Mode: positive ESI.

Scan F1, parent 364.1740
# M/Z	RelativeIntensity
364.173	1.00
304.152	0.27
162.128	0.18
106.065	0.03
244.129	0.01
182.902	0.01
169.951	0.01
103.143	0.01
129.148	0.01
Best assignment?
Mass differences fit C2H4O2 to 304.152. Ion formula probably C17H27NNaO6+. RT 253 s.

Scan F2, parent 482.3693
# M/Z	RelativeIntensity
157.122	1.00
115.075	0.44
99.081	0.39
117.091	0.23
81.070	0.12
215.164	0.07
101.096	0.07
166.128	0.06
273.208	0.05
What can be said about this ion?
Likely formula C24H48O8 ([M+NH4]+, ion C24H52NO8+). Likely class: Organooxygen compounds. RT 287 s.
Candidates for C24H48O8 [M+NH4]+, with the chance of each: C=CCOCC(C)OCC(C)OCC(C)OCC(C)OCC(C)OCC(C)OCC(C)O (in silico) 0.18; C=CCOC(C)COC(C)COC(C)COC(C)COC(C)COC(C)COC(C)CO (in silico) 0.03; something else 0.79

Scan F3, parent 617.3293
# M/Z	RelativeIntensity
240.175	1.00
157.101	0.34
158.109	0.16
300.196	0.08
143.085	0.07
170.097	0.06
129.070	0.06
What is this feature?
Low-mass fragments fit 170.097 C12H12N+, 157.101 C12H13+, 143.085 C11H11+, 129.070 C10H9+. Tentative formulas, best first: C29H49N2O12+ (91% of fragment height). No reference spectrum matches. RT 292 s.

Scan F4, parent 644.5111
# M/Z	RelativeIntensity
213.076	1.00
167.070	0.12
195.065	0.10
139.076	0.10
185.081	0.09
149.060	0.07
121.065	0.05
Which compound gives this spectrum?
Likely formula C36H66O8 ([M+NH4]+, ion C36H70NO8+). RT 391 s.

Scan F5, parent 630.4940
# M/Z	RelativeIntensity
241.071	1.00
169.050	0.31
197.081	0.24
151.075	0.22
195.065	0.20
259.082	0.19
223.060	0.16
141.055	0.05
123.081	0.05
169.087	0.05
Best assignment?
Likely formula C35H64O8 ([M+NH4]+, ion C35H68NO8+). RT 370 s.

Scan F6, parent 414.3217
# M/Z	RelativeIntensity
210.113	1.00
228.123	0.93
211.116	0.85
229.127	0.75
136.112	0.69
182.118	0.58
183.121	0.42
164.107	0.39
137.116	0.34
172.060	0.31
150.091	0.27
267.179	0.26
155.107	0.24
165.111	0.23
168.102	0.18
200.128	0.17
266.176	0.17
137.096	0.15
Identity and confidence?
Low-mass fragments fit 168.102 C9H14NO2+, 164.107 C10H14NO+, 155.107 C9H15O2+, 150.091 C9H12NO+, 136.112 C9H14N+. No formula scored well. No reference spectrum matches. RT 340 s.

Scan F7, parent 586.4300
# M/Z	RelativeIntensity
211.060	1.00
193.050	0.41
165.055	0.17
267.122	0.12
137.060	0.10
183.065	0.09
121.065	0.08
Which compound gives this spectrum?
Ion formula probably C32H60NO8+. RT 363 s.

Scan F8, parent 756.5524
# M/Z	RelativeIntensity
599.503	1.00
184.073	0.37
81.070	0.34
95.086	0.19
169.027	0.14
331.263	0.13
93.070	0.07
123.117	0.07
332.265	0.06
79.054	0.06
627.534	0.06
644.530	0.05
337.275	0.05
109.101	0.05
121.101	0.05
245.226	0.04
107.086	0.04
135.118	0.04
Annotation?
Ion formula probably C42H79NO8P+. A better scan would help confirm this. RT 415 s.

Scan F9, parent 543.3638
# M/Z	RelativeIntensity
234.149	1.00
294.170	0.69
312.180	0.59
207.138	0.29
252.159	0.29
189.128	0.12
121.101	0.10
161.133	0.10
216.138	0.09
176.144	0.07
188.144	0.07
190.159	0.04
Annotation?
Ion formula probably C28H51N2O8+. RT 329 s.

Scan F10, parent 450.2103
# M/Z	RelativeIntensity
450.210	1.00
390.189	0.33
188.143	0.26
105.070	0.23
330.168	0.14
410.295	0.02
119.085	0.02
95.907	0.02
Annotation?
Mass differences fit C2H4O2 to 390.189. Low-mass fragments fit 119.085 C9H11+, 105.070 C8H9+. Tentative formulas, best first: C21H33NNaO8+ (88% of fragment height). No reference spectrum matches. RT 269 s.

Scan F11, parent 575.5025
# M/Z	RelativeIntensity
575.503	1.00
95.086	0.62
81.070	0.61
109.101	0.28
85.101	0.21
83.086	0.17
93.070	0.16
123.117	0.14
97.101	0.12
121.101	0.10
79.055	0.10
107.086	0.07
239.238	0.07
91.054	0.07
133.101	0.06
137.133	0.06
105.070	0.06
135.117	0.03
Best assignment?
Ion formula probably C37H67O4+. This spectrum alone may not be enough to confirm it. RT 314 s.

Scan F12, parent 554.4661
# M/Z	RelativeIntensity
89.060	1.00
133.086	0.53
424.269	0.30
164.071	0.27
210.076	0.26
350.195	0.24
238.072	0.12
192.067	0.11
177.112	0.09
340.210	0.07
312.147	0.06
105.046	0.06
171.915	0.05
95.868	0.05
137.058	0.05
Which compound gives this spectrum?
Ion formula probably C29H64NO8+. A better scan would help confirm this. RT 348 s.

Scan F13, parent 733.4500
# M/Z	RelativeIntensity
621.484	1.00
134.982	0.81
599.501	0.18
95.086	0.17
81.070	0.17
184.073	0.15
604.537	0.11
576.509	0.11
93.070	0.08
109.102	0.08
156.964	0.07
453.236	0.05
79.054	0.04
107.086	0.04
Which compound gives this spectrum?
Low-mass fragments fit 109.102 C8H13+, 95.086 C7H11+, 93.070 C7H9+, 81.070 C6H9+. No formula scored well. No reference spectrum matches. RT 462 s.

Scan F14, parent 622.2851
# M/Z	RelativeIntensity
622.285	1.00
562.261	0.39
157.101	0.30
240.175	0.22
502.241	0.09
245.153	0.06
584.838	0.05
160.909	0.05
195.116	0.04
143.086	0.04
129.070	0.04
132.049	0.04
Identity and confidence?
Low-mass fragments fit 157.101 C12H13+, 143.086 C11H11+, 129.070 C10H9+. No formula scored well. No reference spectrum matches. RT 291 s.

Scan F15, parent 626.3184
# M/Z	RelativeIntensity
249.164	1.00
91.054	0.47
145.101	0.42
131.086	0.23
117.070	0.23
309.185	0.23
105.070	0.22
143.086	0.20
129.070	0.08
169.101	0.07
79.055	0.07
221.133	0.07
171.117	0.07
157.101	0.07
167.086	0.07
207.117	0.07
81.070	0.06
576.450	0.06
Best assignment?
Ion formula probably C31H48NO12+. RT 309 s.

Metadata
Species: Cucumis melo
MS platform: q-exactive
Run details: treatment: seed bacterization with Bacillus subtilis 3610; time: 45 days plant; material: stem
Dataset: Bacterized plants 2 - control and 3610
Keywords: Bacillus, melon
